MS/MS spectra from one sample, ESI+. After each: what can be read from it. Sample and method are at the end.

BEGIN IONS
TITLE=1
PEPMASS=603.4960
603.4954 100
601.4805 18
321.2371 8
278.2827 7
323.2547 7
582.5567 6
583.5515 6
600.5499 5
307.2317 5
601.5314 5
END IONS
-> Tentative composition C36H68NaO5+. This scan alone may not settle the call. RT = 12.5 min

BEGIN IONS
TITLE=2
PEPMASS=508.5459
508.5453 100 C34H70NO+ (precursor)
256.2645 13 C16H34NO+
284.2933 6 C18H38NO+
270.3128 5
282.3155 4 C19H40N+
492.5535 3
254.2797 2
102.0895 2
268.3043 2
258.2743 2
END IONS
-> Tentatively N-octadecylhexadecanamide, CCCCCCCCCCCCCCCCCCNC(=O)CCCCCCCCCCCCCCC or a related isomer (C34H69NO, [M+H]+). Confidence 0.59. RT = 12.5 min.
Candidates for C34H69NO [M+H]+, with the chance of each: 59% N-octadecylhexadecanamide, CCCCCCCCCCCCCCCCCCNC(=O)CCCCCCCCCCCCCCC; 4% N-hexadecyloctadecanamide, CCCCCCCCCCCCCCCCCC(=O)NCCCCCCCCCCCCCCCC; 37% other

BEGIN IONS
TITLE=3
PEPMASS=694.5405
414.3004 100 C26H40NO3+
415.3061 26
339.2691 16 C24H35O+
158.0820 14
416.3018 12
321.2549 11
201.1640 9 C15H21+
691.4557 9
185.1337 8
694.5393 7 C44H72NO5+ (precursor)
END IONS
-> Tentatively CCCCCC=CCC=CCCCCCCCC(=O)OC1CCC2(C)C(CCC3C2CC(O)C2(C)C(C(C)CCC(=O)NCC(=O)O)CCC32)C1 or a related isomer (C44H73NO6, [M+H-H2O]+). Confidence 0.55. RT = 12.5 min.
Candidates for C44H73NO6 [M+H-H2O]+, with the chance of each: 55% CCCCCC=CCC=CCCCCCCCC(=O)OC1CCC2(C)C(CCC3C2CC(O)C2(C)C(C(C)CCC(=O)NCC(=O)O)CCC32)C1; 45% other

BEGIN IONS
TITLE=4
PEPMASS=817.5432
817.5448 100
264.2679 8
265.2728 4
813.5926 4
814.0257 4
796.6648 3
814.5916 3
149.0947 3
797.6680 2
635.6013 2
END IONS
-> Not annotated. RT = 12.5 min

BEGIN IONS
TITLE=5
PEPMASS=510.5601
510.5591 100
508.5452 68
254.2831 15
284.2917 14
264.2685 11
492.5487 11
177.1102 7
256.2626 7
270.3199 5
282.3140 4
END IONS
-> The ion is C34H72NO+. RT = 12.5 min

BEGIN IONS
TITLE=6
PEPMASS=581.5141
263.2362 100 C18H31O+
281.2468 58 C18H33O2+
245.2251 45 C18H29+
264.2393 24
283.2617 23 C18H35O2+
265.2525 17 C18H33O+
133.1008 15 C10H13+
111.1168 15 C8H15+
165.1260 15
179.1414 14
END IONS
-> Tentatively 12-[(Z,12R)-12-hydroxyoctadec-9-enoyl]oxyoctadecanoic acid, CCCCCCC(O)CC=CCCCCCCCC(=O)OC(CCCCCC)CCCCCCCCCCC(=O)O or a related isomer (C36H68O5, [M+H]+). Likely class: Fatty Acyls. Confidence 0.51. RT = 12.6 min.
Candidates for C36H68O5 [M+H]+, with the chance of each: 24% 12-[(Z,12R)-12-hydroxyoctadec-9-enoyl]oxyoctadecanoic acid, CCCCCCC(O)CC=CCCCCCCCC(=O)OC(CCCCCC)CCCCCCCCCCC(=O)O; 76% other

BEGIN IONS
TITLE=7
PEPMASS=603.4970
603.4973 100 C36H68NaO5+ (precursor)
321.2405 14
322.2411 2
601.4774 2
601.5286 2
95.0864 1
323.2534 1 C18H36NaO3+
306.2751 1
215.1462 1
123.1183 1
END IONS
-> Tentative composition C36H68NaO5+. Confidence 0.80. RT = 12.6 min.
Candidates for C36H68O5 [M+Na]+, with the chance of each: 17% [(Z,12R)-12-hydroxyoctadec-9-enoyl] 12-hydroxyoctadecanoate, CCCCCCC(O)CC=CCCCCCCCC(=O)OC(=O)CCCCCCCCCCC(O)CCCCCC; 9% 12-(12-hydroxyoctadecanoyloxy)octadec-9-enoic acid, CCCCCCC(O)CCCCCCCCCCC(=O)OC(CC=CCCCCCCCC(=O)O)CCCCCC; 74% other

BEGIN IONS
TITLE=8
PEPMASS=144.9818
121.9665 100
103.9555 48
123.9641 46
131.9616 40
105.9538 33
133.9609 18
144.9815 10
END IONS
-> Reads as inorganic or metal-containing ion. Confidence 0.80. RT = 12.6 min

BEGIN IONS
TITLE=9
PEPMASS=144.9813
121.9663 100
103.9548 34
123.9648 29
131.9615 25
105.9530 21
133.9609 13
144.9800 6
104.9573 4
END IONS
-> Reads as inorganic or metal-containing ion. Confidence 0.80. RT = 12.6 min

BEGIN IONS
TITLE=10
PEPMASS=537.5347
282.2781 100 C18H36NO+
537.5347 67 C34H69N2O2+ (precursor)
281.2939 34 C18H37N2+
283.2820 28
299.3037 18 C18H39N2O+
444.3671 8
284.2938 7 C18H38NO+
133.1020 4
157.0988 4
145.0991 4
END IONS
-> Tentative composition C34H69N2O2+. This spectrum alone may not be enough to confirm it. Confidence 0.75. RT = 12.7 min.
Candidates for C34H68N2O2 [M+H]+, with the chance of each: 48% N-[2-(hexadecanoylamino)ethyl]hexadecanamide, CCCCCCCCCCCCCCCC(=O)NCCNC(=O)CCCCCCCCCCCCCCC; 52% other

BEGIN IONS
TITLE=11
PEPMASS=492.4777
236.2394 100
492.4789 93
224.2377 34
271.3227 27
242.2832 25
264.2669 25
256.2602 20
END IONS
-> Tentative composition C32H62NO2+. This scan alone may not settle the call. RT = 12.7 min

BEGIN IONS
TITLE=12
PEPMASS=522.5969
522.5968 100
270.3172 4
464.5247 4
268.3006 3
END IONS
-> The ion is C36H76N+. RT = 13.0 min

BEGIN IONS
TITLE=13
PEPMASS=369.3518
369.3519 100 C27H45+ (precursor)
161.1310 38
147.1167 18 C11H15+
135.1169 15 C10H15+
189.1658 14
109.1001 11 C8H13+
259.2417 8 C19H31+
149.1341 8
215.1803 8 C16H23+
243.2099 7 C18H27+
END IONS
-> The ion is C27H45+. Likely class: Steroids and steroid derivatives. Confidence 0.99. RT = 13.1 min.
Candidates, with the chance of each: 14% CC(C)CCCC(C)C1CCC2C3C=CC4=CCCCC4(C)C3CCC12C as [M+H]+; 7% Cholesterol, CC(C)CCCC(C)C1CCC2C3CC=C4CC(O)CCC4(C)C3CCC12C as [M+H-H2O]+; 4% C=CC(C(C)C)C(C)C1CCC2C3CC=C4CCCCC4(C)C3CCC12C as [M+H]+; 75% other

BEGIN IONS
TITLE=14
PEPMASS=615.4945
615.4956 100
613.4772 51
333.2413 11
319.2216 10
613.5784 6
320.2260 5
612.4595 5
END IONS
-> Tentative composition C37H68NaO5+. RT = 13.1 min

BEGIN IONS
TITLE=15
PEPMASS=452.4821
452.4819 100 C30H62NO+ (precursor)
228.2329 10 C14H30NO+
200.2001 10 C12H26NO+
256.2608 6
130.1228 3 C7H16NO+
102.0910 2 C5H12NO+
257.2674 2
END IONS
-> Tentatively N-hexadecyltetradecanamide, CCCCCCCCCCCCCCCCNC(=O)CCCCCCCCCCCCC or a related isomer (C30H61NO, [M+H]+). Likely class: Fatty Acyls. Confidence 0.52. RT = 13.2 min.
Candidates for C30H61NO [M+H]+, with the chance of each: 36% N-hexadecyltetradecanamide, CCCCCCCCCCCCCCCCNC(=O)CCCCCCCCCCCCC; 33% N-octadecyldodecanamide, CCCCCCCCCCCCCCCCCCNC(=O)CCCCCCCCCCC; 11% N-tetradecylhexadecanamide, CCCCCCCCCCCCCCCC(=O)NCCCCCCCCCCCCCC; 20% other

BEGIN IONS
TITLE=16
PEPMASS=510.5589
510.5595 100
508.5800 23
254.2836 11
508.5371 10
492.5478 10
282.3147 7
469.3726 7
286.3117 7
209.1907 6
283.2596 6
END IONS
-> Tentative composition C34H72NO+. This scan alone may not settle the call. RT = 13.2 min

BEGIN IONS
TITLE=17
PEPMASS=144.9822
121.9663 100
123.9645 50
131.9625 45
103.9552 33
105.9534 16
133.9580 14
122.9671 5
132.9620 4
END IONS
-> Reads as inorganic or metal-containing ion. Confidence 0.80. RT = 13.3 min

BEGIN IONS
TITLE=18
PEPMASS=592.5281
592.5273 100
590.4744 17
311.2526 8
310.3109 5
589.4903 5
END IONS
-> The ion is C35H71NNaO4+. This ion alone may not settle the call. RT = 13.3 min

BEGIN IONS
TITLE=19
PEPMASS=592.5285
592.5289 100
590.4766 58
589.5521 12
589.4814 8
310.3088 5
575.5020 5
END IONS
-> The ion is C35H71NNaO4+. This ion alone may not settle the call. RT = 13.4 min

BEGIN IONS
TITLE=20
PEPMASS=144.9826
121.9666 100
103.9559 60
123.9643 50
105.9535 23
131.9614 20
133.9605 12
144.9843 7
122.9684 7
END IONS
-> Reads as inorganic or metal-containing ion. Confidence 0.80. RT = 13.4 min

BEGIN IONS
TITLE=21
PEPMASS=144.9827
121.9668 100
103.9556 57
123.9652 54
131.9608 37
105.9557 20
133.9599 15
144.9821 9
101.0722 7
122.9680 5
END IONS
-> Reads as inorganic or metal-containing ion. Confidence 0.80. RT = 13.4 min

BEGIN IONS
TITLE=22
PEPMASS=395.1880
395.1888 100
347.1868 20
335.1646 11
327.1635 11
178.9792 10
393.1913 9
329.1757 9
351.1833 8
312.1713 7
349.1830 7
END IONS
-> Neutral losses: CH2O2 to 349.1830. RT = 13.9 min

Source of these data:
Organism or sample type: Homo sapiens
Acquired on: maXis
Study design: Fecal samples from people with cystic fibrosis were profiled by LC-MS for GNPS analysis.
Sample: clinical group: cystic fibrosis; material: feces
Title: CF Fecal study
Keywords: cystic fibrosis, fecal
